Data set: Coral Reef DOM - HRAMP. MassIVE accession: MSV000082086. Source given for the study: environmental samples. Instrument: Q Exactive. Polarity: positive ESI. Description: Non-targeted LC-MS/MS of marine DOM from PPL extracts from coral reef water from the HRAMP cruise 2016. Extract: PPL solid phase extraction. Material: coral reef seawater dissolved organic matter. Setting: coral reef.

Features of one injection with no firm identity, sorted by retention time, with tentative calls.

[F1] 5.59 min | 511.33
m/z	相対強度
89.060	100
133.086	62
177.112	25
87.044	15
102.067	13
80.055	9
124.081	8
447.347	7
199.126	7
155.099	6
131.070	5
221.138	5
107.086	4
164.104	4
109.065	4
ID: Small ions: 133.086 C6H13O3+, 131.070 C6H11O3+, 89.060 C4H9O2+, 87.044 C4H7O2+.

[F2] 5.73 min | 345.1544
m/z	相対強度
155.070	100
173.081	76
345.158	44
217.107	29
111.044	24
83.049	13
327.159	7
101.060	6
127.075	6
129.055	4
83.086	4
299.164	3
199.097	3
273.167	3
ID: The ion at 173.081 would be the monomer if this is a proton-bound dimer. Small ions: 173.081 C8H13O4+, 155.070 C8H11O3+, 127.075 C7H11O2+, 111.044 C6H7O2+, 101.060 C5H9O2+, 83.049 C5H7O+.

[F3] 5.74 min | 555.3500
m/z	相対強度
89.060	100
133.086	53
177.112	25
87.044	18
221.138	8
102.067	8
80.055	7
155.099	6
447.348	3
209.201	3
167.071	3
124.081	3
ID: Small ions: 133.086 C6H13O3+, 89.060 C4H9O2+, 87.044 C4H7O2+.

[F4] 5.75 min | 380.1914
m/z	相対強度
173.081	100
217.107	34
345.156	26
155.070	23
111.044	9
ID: Small ions: 173.081 C8H13O4+, 155.070 C8H11O3+, 111.044 C6H7O2+.

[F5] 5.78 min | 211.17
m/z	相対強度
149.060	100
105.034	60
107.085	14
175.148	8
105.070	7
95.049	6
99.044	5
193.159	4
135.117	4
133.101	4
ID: Small ions: 107.085 C8H11+, 95.049 C6H7O+.

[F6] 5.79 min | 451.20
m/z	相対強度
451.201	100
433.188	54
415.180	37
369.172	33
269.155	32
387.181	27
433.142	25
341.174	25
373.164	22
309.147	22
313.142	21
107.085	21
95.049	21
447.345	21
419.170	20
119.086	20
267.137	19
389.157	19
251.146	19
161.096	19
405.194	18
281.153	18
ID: Small ions: 119.086 C9H11+, 107.085 C8H11+, 95.049 C6H7O+.

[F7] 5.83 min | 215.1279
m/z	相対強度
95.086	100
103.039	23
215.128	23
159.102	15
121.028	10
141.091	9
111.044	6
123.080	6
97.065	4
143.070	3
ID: Small ions: 159.102 C8H15O3+, 141.091 C8H13O2+, 123.080 C8H11O+, 111.044 C6H7O2+, 103.039 C4H7O3+, 95.086 C7H11+.

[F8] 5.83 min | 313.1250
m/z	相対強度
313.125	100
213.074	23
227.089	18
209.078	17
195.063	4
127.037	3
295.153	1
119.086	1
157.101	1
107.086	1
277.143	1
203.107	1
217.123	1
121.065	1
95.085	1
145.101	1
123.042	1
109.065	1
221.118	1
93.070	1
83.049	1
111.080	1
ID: Not annotated.

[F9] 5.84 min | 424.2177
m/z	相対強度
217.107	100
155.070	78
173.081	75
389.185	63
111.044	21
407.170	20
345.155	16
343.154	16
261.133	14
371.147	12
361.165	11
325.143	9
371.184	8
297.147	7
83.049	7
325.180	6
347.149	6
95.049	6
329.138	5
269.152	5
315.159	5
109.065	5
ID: Small ions: 173.081 C8H13O4+, 155.070 C8H11O3+, 111.044 C6H7O2+, 95.049 C6H7O+, 83.049 C5H7O+.

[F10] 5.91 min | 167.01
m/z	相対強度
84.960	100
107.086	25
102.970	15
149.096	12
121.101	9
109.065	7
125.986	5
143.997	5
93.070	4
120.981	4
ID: Probably not a sample metabolite as such: calcium adduct ion, CaC3H8N2O2Na+.

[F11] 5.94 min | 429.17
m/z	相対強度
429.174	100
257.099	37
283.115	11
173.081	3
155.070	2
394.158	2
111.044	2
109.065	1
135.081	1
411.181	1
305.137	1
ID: Small ions: 173.081 C8H13O4+, 155.070 C8H11O3+.

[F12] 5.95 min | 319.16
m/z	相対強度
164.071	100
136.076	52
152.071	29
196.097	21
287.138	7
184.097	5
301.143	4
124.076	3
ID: Small ions: 152.071 C8H10NO2+, 136.076 C8H10NO+.

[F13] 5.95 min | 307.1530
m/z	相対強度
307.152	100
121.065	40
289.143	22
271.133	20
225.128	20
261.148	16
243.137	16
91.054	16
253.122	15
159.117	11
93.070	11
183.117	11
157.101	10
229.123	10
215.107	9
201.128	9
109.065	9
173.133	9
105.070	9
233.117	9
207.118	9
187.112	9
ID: Small ions: 173.133 C13H17+, 159.117 C12H15+, 157.101 C12H13+, 121.065 C8H9O+, 109.065 C7H9O+, 105.070 C8H9+, 93.070 C7H9+, 91.054 C7H7+.

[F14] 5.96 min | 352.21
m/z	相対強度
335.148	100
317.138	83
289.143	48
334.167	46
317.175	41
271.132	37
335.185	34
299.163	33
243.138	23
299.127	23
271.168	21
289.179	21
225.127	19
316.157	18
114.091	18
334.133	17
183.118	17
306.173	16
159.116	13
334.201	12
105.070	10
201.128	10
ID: Small ions: 114.091 C6H12NO+, 105.070 C8H9+.

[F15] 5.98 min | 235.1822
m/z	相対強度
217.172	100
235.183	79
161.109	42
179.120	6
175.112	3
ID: Unknown.

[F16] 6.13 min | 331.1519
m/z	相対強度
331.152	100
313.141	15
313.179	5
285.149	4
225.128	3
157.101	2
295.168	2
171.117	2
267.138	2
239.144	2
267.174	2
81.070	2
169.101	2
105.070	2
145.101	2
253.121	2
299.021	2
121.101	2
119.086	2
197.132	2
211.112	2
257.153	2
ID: Small ions: 171.117 C13H15+, 169.101 C13H13+, 157.101 C12H13+, 145.101 C11H13+, 121.101 C9H13+, 119.086 C9H11+, 105.070 C8H9+, 81.070 C6H9+.

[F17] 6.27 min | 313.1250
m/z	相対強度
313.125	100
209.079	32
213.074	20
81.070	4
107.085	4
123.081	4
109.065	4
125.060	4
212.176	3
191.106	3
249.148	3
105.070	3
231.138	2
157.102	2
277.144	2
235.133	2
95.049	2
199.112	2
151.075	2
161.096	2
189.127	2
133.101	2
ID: Small ions: 157.102 C12H13+, 133.101 C10H13+, 125.060 C7H9O2+, 123.081 C8H11O+, 109.065 C7H9O+, 107.085 C8H11+, 105.070 C8H9+, 95.049 C6H7O+, 81.070 C6H9+.

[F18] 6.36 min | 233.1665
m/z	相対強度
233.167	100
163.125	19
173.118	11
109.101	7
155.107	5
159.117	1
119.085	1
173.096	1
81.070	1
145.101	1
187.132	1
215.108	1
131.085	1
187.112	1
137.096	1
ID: Small ions: 159.117 C12H15+, 119.085 C9H11+, 109.101 C8H13+.

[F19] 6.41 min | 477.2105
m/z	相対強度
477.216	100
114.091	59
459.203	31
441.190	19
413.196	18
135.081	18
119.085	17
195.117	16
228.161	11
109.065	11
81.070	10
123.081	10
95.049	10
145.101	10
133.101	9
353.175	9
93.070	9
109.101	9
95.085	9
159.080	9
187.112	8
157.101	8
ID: Small ions: 157.101 C12H13+, 145.101 C11H13+, 135.081 C9H11O+, 133.101 C10H13+, 123.081 C8H11O+, 119.085 C9H11+, 114.091 C6H12NO+, 109.101 C8H13+, 109.065 C7H9O+, 95.085 C7H11+, 95.049 C6H7O+, 93.070 C7H9+, 81.070 C6H9+.

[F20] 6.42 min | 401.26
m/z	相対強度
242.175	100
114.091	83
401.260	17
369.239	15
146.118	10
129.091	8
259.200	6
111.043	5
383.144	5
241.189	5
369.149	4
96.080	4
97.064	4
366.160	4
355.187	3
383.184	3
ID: Small ions: 146.118 C7H16NO2+, 129.091 C7H13O2+, 114.091 C6H12NO+.

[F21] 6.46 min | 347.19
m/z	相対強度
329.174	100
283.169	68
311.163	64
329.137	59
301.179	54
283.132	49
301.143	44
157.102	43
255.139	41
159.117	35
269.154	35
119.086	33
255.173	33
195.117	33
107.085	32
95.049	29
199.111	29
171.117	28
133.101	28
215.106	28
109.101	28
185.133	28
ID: Probably not a sample metabolite as such: calcium adduct ion, CaC16H34NO2Cl+.

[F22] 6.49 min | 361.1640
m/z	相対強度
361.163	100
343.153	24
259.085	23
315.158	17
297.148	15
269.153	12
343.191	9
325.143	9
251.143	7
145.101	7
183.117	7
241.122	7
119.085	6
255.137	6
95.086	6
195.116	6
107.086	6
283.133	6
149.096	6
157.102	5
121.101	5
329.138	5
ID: Small ions: 157.102 C12H13+, 149.096 C10H13O+, 145.101 C11H13+, 121.101 C9H13+, 119.085 C9H11+, 107.086 C8H11+, 95.086 C7H11+.
